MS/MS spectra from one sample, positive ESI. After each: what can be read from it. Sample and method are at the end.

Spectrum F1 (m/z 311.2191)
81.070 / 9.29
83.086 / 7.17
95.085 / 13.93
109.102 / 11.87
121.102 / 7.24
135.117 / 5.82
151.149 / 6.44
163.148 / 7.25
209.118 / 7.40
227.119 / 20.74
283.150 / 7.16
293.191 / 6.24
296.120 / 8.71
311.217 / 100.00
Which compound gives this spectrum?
Composition C16H32NaO4+; not identified further. A better scan would help confirm this. Eluted at 20.5 min.

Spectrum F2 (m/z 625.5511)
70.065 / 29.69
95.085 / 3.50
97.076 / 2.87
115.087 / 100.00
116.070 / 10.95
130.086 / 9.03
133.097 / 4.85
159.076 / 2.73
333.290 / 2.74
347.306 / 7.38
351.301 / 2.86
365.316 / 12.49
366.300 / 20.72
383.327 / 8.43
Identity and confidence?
C37H73N2O5+; most likely C37H72N2O5 as [M+H]+. No structure assigned. Class: Carboxylic acids and derivatives. (p = 0.98). Eluted at 20.6 min.
Peaks: 70.065: C4H8N+; 115.087: C5H11N2O+; 116.070: C5H10NO2+; 130.086: C6H12NO2+; 133.097: C5H13N2O2+; 365.316: C22H41N2O2+; 366.300: C22H40NO3+; 383.327: C22H43N2O3+
Chance of each structure for C37H72N2O5 [M+H]+: Ornithine-containing lipid, CC(C)CCCCCCCCCCCC(=O)OC(CCCCCCCCCCCC(C)C)CC(=O)NC(CCCN)C(=O)O 15%; CCCCCCCCCCCCCCC(CC(=O)NC(CCCN)C(=O)O)OC(=O)CCCCCCCCCCCC(C)C (in silico) 6%; CCCCCCCCCCCCCCC(=O)OC(CCCCCCCCCCCCCC)CC(=O)NC(CCCN)C(=O)O (in silico) 3%; other 76%

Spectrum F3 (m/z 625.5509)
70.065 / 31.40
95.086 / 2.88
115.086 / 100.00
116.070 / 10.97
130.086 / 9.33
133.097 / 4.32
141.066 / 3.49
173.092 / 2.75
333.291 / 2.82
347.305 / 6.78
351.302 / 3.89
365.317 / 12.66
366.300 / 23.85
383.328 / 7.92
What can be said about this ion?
C37H73N2O5+; most likely C37H72N2O5 as [M+H]+. No structure assigned. (p = 0.97). Eluted at 20.6 min.
Peaks: 70.065: C4H8N+; 115.086: C5H11N2O+; 116.070: C5H10NO2+; 130.086: C6H12NO2+; 133.097: C5H13N2O2+; 365.317: C22H41N2O2+; 366.300: C22H40NO3+
Chance of each structure for C37H72N2O5 [M+H]+: Ornithine-containing lipid, CC(C)CCCCCCCCCCCC(=O)OC(CCCCCCCCCCCC(C)C)CC(=O)NC(CCCN)C(=O)O 13%; other 87%

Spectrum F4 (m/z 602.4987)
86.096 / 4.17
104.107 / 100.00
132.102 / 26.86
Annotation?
Best ion formula, uncertain: C34H68NO7+. (p = 0.67). Eluted at 20.6 min.
Peaks: 86.096: C5H12N+; 104.107: C5H14NO+; 132.102: C6H14NO2+

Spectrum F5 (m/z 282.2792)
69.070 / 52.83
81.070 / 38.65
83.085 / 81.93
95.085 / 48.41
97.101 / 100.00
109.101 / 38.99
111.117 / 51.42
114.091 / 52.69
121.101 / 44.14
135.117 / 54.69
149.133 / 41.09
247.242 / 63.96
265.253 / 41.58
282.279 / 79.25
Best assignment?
A weak lead: FA 18:1 amide, C18H35NO, [M+H]+. (p = 0.52). Eluted at 20.7 min.
Peaks: 69.070: C5H9+; 81.070: C6H9+; 83.085: C6H11+ loss of C12H25NO; 95.085: C7H11+ loss of C11H25NO; 97.101: C7H13+ loss of C11H23NO; 109.101: C8H13+ loss of C10H23NO; 111.117: C8H15+ loss of C10H21NO; 114.091: C6H12NO+ loss of C12H24; 121.101: C9H13+ loss of C9H23NO; 135.117: C10H15+ loss of C8H21NO; 149.133: C11H17+ loss of C7H19NO; 247.242: C18H31+ loss of H2O + NH3; 265.253: C18H33O+ loss of NH3; 282.279: C18H36NO+ precursor

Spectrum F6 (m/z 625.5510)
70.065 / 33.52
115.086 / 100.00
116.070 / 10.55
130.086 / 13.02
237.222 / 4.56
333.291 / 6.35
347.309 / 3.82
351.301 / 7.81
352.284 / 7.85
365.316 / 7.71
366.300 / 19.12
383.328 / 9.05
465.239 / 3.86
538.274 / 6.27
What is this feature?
C37H73N2O5+; most likely C37H72N2O5 as [M+H]+. No structure assigned. Class: Carboxylic acids and derivatives. (p = 0.95). Eluted at 20.7 min.
Peaks: 70.065: C4H8N+; 115.086: C5H11N2O+; 116.070: C5H10NO2+; 130.086: C6H12NO2+; 333.291: C21H37N2O+; 351.301: C21H39N2O2+; 352.284: C21H38NO3+; 365.316: C22H41N2O2+; 366.300: C22H40NO3+; 383.328: C22H43N2O3+
Chance of each structure for C37H72N2O5 [M+H]+: Ornithine-containing lipid, CC(C)CCCCCCCCCCCC(=O)OC(CCCCCCCCCCCC(C)C)CC(=O)NC(CCCN)C(=O)O 14%; CCCCCCCCCCCCCCCC(=O)OC(CCCCCCCC)CCCCCCC(=O)NC(CCCN)C(=O)O 4%; other 82%

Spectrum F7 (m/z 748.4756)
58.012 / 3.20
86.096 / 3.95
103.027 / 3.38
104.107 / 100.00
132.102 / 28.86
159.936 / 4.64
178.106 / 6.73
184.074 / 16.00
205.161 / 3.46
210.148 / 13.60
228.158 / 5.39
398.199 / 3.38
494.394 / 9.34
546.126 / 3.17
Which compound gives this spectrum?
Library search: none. No confident formula. Small ions: 132.102 C6H14NO2+, 104.107 C5H14NO+. Commonly read as 104.107 (choline), though other structures fit. Eluted at 20.8 min.

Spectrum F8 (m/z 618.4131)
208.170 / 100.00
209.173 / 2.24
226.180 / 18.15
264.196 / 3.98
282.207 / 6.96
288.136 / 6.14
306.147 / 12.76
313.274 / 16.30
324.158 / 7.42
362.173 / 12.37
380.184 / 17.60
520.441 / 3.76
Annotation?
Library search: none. Tentative formulas, best first: C32H61NO8P+ (93% of fragment height). Top candidate: [M+H]+ of C32H60NO8P. If C32H61NO8P+: assigned ions: 380.184 C16H31NO7P+, 362.173 C16H29NO6P+, 324.158 C13H27NO6P+, 313.274 C19H37O3+, 306.147 C13H25NO5P+, 288.136 C13H23NO4P+, 282.207 C16H28NO3+, 226.180 C13H24NO2+, 208.170 C13H22NO+. Eluted at 21.0 min.

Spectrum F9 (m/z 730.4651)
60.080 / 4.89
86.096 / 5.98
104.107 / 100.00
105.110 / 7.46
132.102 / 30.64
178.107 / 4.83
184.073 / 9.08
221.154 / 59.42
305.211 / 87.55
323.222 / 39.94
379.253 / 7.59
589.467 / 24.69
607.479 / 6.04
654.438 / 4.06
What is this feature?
Best ion formula, uncertain: C38H69NO10P+. A better scan would help confirm this. (p = 0.69). Eluted at 21.0 min.
Peaks: 60.080: C3H10N+; 86.096: C5H12N+; 104.107: C5H14NO+; 132.102: C6H14NO2+; 178.107: C7H16NO4+; 184.073: C5H15NO4P+; 221.154: C14H21O2+; 305.211: C19H29O3+; 323.222: C19H31O4+

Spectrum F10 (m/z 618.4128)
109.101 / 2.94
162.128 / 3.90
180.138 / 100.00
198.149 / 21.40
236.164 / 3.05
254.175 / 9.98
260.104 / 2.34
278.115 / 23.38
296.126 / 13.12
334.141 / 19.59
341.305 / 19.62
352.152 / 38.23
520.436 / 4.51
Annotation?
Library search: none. Tentative formulas, best first: C32H61NO8P+ (96% of fragment height). Eluted at 21.2 min.

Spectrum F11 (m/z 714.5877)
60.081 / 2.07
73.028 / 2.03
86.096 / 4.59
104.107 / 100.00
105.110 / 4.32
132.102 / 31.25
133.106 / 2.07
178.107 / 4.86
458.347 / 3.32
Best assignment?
Best ion formula, uncertain: C41H80NO8+. Eluted at 21.2 min.
Peaks: 86.096: C5H12N+; 104.107: C5H14NO+; 132.102: C6H14NO2+; 178.107: C7H16NO4+

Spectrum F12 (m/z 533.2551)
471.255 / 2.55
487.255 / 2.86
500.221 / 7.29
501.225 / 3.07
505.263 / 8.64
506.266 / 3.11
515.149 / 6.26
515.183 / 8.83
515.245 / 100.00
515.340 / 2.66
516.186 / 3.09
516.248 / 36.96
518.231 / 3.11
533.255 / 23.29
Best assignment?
C33H33N4O3+; most likely C33H32N4O3 as [M+H]+. No structure assigned. A better scan would help confirm this. (p = 0.75). Eluted at 21.3 min.
Peaks: 515.245: C33H31N4O2+ loss of H2O; 533.255: C33H33N4O3+ precursor

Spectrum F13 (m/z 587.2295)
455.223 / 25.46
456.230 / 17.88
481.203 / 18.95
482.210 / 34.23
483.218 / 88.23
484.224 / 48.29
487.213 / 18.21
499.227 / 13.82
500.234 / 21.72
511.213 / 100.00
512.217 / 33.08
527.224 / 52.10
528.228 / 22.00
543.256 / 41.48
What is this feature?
Best ion formula, uncertain: C35H31N4O5+. (p = 0.51). Eluted at 21.3 min.
Peaks: 455.223: C31H27N4+ loss of C4H4O5; 456.230: C31H28N4+•; 481.203: C32H25N4O+ loss of C3H6O4; 483.218: C32H27N4O+ loss of C3H4O4; 487.213: C31H27N4O2+ loss of C4H4O3; 500.234: C33H30N3O2+ loss of C2HNO3; 511.213: C33H27N4O2+ loss of C2H4O3
Chance of each structure for C35H30N4O5 [M+H]+: C=CC1=C(C)c2cc3[nH]c(cc4nc(c5c6[nH]c(cc1n2)c(C)c6C(O)=C5C(=O)OC)C(C=CC(=O)O)=C4C)c(C)c3C=C 30%; C=CC1=C(C)c2cc3[nH]c(c(C=CC4OO4)c3C)c3c4nc(cc5[nH]c(cc1n2)c(C)c5C=C)C(C)=C4C(=O)C3C(=O)OC 10%; other 60%

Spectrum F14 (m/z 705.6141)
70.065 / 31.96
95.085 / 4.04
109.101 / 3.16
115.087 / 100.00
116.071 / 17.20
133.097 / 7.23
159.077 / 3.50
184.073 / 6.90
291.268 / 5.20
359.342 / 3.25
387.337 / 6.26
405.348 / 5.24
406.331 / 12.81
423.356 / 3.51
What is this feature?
C43H81N2O5+; most likely C43H80N2O5 as [M+H]+. No structure assigned. (p = 0.96). Eluted at 21.4 min.
Peaks: 70.065: C4H8N+; 95.085: C7H11+; 115.087: C5H11N2O+; 116.071: C5H10NO2+; 133.097: C5H13N2O2+; 291.268: C20H35O+; 387.337: C25H43N2O+; 405.348: C25H45N2O2+; 406.331: C25H44NO3+
Chance of each structure for C43H80N2O5 [M+H]+: CCCCCCCCC=CCCCCCCCC(=O)OC(C=CCCCCCCCC)CCCCCCCCC(=O)NC(CCCN)C(=O)O 17%; CCCCCCCCC=CCCCCCCCC(=O)OC(CCCCCCCC=CCCCCCCCC)CC(=O)NC(CCCN)C(=O)O (in silico) 8%; CCCCCCC=CCC=CCCCCCCCCCC(=O)OC(CCCCCCCC)CCCCCCCC(=O)NC(CCCN)C(=O)O 4%; other 71%

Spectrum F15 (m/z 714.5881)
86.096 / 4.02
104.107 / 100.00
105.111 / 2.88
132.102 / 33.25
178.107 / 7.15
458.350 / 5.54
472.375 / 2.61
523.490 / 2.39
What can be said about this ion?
Best ion formula, uncertain: C41H80NO8+. Eluted at 21.4 min.
Peaks: 86.096: C5H12N+; 104.107: C5H14NO+; 132.102: C6H14NO2+; 178.107: C7H16NO4+

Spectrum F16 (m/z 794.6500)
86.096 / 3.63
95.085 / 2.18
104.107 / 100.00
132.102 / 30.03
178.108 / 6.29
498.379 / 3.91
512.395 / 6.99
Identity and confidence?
Best ion formula, uncertain: C47H88NO8+. (p = 0.67). Eluted at 22.1 min.
Peaks: 104.107: C5H14NO+; 132.102: C6H14NO2+; 178.108: C7H16NO4+; 512.395: C29H54NO6+

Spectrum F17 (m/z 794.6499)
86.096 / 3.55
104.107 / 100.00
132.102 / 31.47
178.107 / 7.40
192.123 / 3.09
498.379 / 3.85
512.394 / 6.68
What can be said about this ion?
Best ion formula, uncertain: C47H88NO8+. (p = 0.67). Eluted at 22.1 min.
Peaks: 104.107: C5H14NO+; 132.102: C6H14NO2+; 178.107: C7H16NO4+; 512.394: C29H54NO6+

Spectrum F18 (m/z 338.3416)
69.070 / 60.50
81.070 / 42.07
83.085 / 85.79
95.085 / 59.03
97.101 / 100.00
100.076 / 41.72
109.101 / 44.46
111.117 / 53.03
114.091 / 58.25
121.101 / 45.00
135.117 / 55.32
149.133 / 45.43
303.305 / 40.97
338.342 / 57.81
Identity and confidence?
C22H44NO+; most likely C22H43NO as [M+H]+. No structure assigned. (p = 0.96). Eluted at 22.1 min.
Peaks: 69.070: C5H9+; 81.070: C6H9+; 83.085: C6H11+; 95.085: C7H11+; 97.101: C7H13+; 100.076: C5H10NO+; 109.101: C8H13+; 111.117: C8H15+; 114.091: C6H12NO+; 121.101: C9H13+; 135.117: C10H15+; 149.133: C11H17+ loss of C11H27NO; 303.305: C22H39+ loss of H2O + NH3; 338.342: C22H44NO+ precursor

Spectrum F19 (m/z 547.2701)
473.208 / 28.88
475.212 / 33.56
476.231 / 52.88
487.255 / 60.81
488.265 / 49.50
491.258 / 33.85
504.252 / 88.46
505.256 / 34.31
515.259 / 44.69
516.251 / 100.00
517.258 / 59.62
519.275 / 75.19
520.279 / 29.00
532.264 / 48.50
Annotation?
Best ion formula, uncertain: C34H35N4O3+. Eluted at 22.2 min.

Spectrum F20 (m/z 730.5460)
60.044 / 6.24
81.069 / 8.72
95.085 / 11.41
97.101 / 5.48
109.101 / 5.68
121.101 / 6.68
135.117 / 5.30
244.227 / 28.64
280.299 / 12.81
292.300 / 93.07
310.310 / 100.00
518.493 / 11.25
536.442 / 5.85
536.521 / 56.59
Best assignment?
Tentatively CCCCCCC=CCCCCCCCCCC(O)C(COC1OC(C(=O)O)C(O)C(O)C1O)NC(=O)C(O)CCCCCCCCCCCC or a related isomer (C40H75NO10, [M+H]+). (p = 0.50). Eluted at 22.2 min.
Peaks: 60.044: C2H6NO+; 81.069: C6H9+; 95.085: C7H11+; 97.101: C7H13+; 109.101: C8H13+; 121.101: C9H13+; 135.117: C10H15+; 244.227: C14H30NO2+; 280.299: C19H38N+; 292.300: C20H38N+; 310.310: C20H40NO+; 518.493: C34H64NO2+
Chance of each structure for C40H75NO10 [M+H]+: CCCCCCC=CCCCCCCCCCC(O)C(COC1OC(C(=O)O)C(O)C(O)C1O)NC(=O)C(O)CCCCCCCCCCCC 29%; other 71%

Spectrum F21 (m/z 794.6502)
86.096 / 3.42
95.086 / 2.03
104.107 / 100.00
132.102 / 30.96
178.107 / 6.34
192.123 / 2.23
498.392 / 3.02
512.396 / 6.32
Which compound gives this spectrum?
Best ion formula, uncertain: C47H88NO8+. (p = 0.67). Eluted at 22.2 min.
Peaks: 104.107: C5H14NO+; 132.102: C6H14NO2+; 178.107: C7H16NO4+

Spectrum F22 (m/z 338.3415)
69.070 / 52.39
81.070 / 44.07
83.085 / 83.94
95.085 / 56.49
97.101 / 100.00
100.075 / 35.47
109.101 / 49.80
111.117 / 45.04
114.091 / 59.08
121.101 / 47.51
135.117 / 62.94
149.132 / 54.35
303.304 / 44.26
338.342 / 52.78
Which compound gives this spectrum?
C22H44NO+; most likely C22H43NO as [M+H]+. No structure assigned. (p = 0.97). Eluted at 22.3 min.
Peaks: 69.070: C5H9+; 81.070: C6H9+; 83.085: C6H11+; 95.085: C7H11+; 97.101: C7H13+; 100.075: C5H10NO+; 109.101: C8H13+; 111.117: C8H15+; 114.091: C6H12NO+; 121.101: C9H13+; 135.117: C10H15+; 149.132: C11H17+ loss of C11H27NO; 303.304: C22H39+ loss of H2O + NH3; 338.342: C22H44NO+ precursor

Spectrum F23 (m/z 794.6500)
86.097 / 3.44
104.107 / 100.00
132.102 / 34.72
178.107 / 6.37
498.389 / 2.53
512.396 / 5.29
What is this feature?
Best ion formula, uncertain: C47H88NO8+. (p = 0.67). Eluted at 22.4 min.
Peaks: 104.107: C5H14NO+; 132.102: C6H14NO2+; 178.107: C7H16NO4+

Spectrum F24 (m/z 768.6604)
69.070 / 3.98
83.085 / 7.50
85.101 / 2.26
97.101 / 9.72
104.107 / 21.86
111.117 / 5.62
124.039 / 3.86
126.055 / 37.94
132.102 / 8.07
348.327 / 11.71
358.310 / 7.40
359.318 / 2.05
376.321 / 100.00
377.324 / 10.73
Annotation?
Best ion formula, uncertain: C48H86N3O4+. (p = 0.57). Eluted at 22.4 min.
Peaks: 83.085: C6H11+; 97.101: C7H13+; 104.107: C5H14NO+; 111.117: C8H15+; 126.055: C6H8NO2+; 132.102: C6H14NO2+; 348.327: C23H42NO+; 358.310: C24H40NO+; 376.321: C24H42NO2+

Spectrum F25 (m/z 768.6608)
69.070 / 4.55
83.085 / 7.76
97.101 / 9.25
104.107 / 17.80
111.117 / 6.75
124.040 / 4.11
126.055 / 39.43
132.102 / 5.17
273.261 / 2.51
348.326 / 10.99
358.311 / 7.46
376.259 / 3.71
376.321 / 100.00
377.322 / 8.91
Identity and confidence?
Best ion formula, uncertain: C48H86N3O4+. (p = 0.57). Eluted at 22.4 min.
Peaks: 69.070: C5H9+; 83.085: C6H11+; 97.101: C7H13+; 104.107: C5H14NO+; 111.117: C8H15+; 124.040: C6H6NO2+; 126.055: C6H8NO2+; 132.102: C6H14NO2+; 348.326: C23H42NO+; 358.311: C24H40NO+; 376.321: C24H42NO2+

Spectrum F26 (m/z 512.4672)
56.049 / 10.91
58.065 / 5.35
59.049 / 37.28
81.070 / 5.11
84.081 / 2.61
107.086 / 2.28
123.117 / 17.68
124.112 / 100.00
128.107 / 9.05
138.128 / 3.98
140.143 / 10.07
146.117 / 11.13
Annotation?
Best ion formula, uncertain: C31H62NO4+. (p = 0.82). Eluted at 22.5 min.
Peaks: 56.049: C3H6N+; 58.065: C3H8N+; 59.049: C3H7O+; 81.070: C6H9+; 123.117: C9H15+; 124.112: C8H14N+; 128.107: C7H14NO+; 140.143: C9H18N+; 146.117: C7H16NO2+

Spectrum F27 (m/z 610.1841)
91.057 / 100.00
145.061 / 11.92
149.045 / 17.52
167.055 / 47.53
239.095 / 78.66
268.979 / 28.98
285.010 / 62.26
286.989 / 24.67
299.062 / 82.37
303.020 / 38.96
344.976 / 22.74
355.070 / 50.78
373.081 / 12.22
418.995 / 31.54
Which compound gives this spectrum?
Reads as siloxane background ion. (p = 0.95). Eluted at 22.6 min.

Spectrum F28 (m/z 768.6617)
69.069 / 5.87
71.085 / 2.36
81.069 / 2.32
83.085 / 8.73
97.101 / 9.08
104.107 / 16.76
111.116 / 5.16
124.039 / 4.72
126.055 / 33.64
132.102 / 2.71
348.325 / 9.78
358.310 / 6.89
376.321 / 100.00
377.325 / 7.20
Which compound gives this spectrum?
Best ion formula, uncertain: C48H86N3O4+. (p = 0.57). Eluted at 22.6 min.
Peaks: 69.069: C5H9+; 83.085: C6H11+; 97.101: C7H13+; 104.107: C5H14NO+; 111.116: C8H15+; 124.039: C6H6NO2+; 126.055: C6H8NO2+; 348.325: C23H42NO+; 358.310: C24H40NO+; 376.321: C24H42NO2+

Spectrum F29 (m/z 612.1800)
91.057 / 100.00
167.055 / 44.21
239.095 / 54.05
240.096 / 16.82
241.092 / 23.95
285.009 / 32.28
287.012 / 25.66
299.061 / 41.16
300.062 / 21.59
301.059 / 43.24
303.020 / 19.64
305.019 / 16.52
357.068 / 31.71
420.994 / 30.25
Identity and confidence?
Reads as siloxane background ion. A better scan would help confirm this. (p = 0.93). Eluted at 22.6 min.

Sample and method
Source given for the study: environmental samples
Mass spectrometer: Q Exactive
Preparation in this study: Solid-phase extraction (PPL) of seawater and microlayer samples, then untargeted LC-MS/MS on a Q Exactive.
Setting: seaspray mesocosm
Extract: solid-phase extraction (PPL)
Material: total organic matter
Study: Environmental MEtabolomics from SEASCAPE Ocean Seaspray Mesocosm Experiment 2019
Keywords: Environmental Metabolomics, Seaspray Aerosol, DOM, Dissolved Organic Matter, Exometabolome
